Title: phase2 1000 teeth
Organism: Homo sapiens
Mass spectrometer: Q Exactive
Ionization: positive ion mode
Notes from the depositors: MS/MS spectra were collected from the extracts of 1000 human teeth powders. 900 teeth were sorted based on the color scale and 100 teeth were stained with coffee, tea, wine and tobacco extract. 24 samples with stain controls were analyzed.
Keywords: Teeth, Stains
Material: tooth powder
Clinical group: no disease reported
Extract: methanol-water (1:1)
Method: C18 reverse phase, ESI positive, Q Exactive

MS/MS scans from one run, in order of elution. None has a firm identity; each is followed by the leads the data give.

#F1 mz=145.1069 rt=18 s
86.0593,100 [C4H8NO+ (*CCCC(N)=O)]
128.0806,29 [C5H10N3O+ (NH3 lost)]
145.1069,21 [C5H13N4O+ (precursor)]
ID: Likely 4-guanidinobutanamide, NC(=O)CCCN=C(N)N (C5H12N4O, [M+H]+).
Ranked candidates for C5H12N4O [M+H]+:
0.86 4-guanidinobutanamide, NC(=O)CCCN=C(N)N
0.04 4-(hydrazinylmethylideneamino)butanamide, NN=CNCCCC(N)=O
0.10 something else

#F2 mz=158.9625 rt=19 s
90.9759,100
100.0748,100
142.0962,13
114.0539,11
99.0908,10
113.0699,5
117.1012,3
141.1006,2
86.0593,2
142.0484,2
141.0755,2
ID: No confident match or formula.

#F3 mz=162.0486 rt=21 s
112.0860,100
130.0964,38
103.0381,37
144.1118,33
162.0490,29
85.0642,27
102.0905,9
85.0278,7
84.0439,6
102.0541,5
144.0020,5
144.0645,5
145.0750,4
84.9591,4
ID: No confident match or formula.
